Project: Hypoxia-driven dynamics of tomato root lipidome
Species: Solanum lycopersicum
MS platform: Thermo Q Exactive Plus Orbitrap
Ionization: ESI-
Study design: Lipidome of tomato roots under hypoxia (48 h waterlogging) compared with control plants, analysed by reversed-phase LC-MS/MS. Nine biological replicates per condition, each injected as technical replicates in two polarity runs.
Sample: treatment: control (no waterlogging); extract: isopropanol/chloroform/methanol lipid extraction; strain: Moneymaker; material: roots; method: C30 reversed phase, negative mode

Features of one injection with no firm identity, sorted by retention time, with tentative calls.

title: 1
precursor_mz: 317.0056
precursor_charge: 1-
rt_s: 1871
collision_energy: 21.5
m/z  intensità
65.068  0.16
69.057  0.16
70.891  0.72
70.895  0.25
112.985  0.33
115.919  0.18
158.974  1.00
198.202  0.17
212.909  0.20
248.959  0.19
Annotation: Reads as inorganic or metal-containing ion. Confidence 0.80.

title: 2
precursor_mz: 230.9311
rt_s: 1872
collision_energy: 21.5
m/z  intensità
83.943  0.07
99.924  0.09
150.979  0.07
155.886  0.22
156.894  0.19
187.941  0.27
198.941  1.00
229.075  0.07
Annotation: Reads as inorganic or metal-containing ion. Confidence 0.80.

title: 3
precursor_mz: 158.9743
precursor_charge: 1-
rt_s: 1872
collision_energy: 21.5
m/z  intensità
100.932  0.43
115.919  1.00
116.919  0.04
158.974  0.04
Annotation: Reads as inorganic or metal-containing ion. Confidence 0.80.

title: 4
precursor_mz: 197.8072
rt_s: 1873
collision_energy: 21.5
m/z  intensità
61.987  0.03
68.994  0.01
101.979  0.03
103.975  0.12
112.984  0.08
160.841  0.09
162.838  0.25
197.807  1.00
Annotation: Reads as inorganic or metal-containing ion. Confidence 0.80.

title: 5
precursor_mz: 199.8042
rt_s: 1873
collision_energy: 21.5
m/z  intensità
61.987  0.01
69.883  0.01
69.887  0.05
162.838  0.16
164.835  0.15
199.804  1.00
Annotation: Reads as inorganic or metal-containing ion. Confidence 0.80.

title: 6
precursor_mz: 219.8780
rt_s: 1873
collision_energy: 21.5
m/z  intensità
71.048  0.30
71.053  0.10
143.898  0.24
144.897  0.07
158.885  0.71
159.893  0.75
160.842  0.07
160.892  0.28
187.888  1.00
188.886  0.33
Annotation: Reads as inorganic or metal-containing ion. Confidence 0.80.

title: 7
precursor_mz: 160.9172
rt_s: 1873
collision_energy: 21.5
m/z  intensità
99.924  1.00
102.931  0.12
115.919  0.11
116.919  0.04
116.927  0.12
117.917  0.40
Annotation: Reads as inorganic or metal-containing ion. Confidence 0.80. The spectrum may be mixed.

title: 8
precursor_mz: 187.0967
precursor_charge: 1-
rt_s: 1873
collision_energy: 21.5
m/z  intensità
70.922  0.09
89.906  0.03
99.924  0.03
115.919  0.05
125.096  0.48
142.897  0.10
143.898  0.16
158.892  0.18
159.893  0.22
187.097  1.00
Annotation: Reads as inorganic or metal-containing ion. This scan alone may not settle the call. Confidence 0.78.

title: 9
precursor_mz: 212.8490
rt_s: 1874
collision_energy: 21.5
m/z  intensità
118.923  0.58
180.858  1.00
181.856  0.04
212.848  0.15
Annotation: Reads as inorganic or metal-containing ion. Confidence 0.80. The spectrum may be mixed.

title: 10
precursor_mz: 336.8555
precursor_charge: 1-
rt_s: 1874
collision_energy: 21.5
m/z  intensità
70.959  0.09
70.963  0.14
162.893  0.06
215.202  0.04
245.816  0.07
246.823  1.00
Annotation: Reads as inorganic or metal-containing ion. Confidence 0.80.

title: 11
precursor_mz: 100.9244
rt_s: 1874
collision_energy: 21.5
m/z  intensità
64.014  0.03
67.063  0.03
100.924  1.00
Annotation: Reads as inorganic or metal-containing ion. This scan alone may not settle the call. Confidence 0.78. The spectrum may be mixed.

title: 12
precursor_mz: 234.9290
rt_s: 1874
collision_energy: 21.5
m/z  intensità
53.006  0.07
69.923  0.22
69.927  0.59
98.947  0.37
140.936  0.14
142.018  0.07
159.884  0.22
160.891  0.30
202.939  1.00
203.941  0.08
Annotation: Reads as inorganic or metal-containing ion. Confidence 0.80.

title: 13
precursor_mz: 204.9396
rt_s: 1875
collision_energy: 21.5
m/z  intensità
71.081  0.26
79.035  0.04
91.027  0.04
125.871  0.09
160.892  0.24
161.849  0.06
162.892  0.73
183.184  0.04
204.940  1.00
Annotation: Reads as inorganic or metal-containing ion. Confidence 0.80.

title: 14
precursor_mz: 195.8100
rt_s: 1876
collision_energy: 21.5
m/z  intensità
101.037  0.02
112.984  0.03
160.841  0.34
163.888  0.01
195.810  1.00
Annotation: Reads as inorganic or metal-containing ion. Confidence 0.80.

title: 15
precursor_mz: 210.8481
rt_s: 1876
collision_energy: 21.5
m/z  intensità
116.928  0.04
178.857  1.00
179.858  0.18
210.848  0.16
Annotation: Reads as inorganic or metal-containing ion. Confidence 0.80.

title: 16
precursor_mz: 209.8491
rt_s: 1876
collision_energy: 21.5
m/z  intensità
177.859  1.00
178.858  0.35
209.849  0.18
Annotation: Reads as inorganic or metal-containing ion. Confidence 0.80.

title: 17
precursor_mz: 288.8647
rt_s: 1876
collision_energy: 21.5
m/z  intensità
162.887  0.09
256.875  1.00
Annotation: Reads as inorganic or metal-containing ion. This scan alone may not settle the call. Confidence 0.78.

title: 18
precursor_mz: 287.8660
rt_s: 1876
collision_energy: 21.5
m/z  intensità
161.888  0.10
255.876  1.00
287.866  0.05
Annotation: Reads as inorganic or metal-containing ion. This scan alone may not settle the call. Confidence 0.78.

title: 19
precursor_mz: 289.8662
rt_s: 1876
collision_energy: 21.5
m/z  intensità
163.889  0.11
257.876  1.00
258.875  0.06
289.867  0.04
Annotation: Reads as inorganic or metal-containing ion. This scan alone may not settle the call. Confidence 0.78.

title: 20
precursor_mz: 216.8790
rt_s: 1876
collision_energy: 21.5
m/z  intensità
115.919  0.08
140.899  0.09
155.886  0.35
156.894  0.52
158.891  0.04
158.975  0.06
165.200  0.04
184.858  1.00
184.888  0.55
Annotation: Reads as inorganic or metal-containing ion. Confidence 0.80.

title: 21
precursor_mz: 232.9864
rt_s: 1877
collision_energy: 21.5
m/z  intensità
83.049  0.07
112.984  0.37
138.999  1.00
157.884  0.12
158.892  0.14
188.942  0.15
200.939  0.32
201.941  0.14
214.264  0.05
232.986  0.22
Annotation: Reads as inorganic or metal-containing ion. Confidence 0.80. The spectrum may be mixed.

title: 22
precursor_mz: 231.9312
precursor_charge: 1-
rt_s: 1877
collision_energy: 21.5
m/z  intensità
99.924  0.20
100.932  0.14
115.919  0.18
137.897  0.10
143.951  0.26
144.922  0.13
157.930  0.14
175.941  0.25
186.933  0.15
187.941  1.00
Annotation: Reads as inorganic or metal-containing ion. Confidence 0.80.

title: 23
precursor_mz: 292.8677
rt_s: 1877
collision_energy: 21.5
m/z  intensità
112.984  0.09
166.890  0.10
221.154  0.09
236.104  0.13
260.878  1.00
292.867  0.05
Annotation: Reads as inorganic or metal-containing ion. Confidence 0.80.

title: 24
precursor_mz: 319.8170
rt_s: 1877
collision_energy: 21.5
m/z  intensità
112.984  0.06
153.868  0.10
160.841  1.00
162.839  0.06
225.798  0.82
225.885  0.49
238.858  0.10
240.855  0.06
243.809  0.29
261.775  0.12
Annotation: Reads as inorganic or metal-containing ion. Confidence 0.80.

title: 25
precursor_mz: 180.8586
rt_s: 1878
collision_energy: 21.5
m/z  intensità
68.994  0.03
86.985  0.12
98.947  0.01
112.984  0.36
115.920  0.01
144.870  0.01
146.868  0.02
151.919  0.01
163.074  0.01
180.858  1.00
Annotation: Reads as inorganic or metal-containing ion. Confidence 0.80. The spectrum may be mixed.

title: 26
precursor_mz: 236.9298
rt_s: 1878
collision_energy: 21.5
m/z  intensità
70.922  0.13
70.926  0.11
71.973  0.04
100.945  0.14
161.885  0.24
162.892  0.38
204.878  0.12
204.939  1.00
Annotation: Reads as inorganic or metal-containing ion. Confidence 0.80.

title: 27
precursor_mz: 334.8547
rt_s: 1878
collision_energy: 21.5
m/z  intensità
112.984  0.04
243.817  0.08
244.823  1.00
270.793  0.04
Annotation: Reads as inorganic or metal-containing ion. This scan alone may not settle the call. Confidence 0.78.

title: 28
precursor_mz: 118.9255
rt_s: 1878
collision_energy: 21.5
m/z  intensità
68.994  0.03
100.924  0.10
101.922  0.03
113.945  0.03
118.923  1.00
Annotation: Reads as inorganic or metal-containing ion. Confidence 0.65. The spectrum may be mixed.

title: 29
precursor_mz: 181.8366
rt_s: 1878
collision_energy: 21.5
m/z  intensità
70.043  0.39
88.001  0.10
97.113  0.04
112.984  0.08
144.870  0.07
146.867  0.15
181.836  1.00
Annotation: Reads as inorganic or metal-containing ion. This scan alone may not settle the call. Confidence 0.78.

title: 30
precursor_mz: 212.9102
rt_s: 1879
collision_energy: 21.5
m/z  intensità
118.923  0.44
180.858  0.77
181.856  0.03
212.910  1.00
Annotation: Reads as inorganic or metal-containing ion. Confidence 0.80.
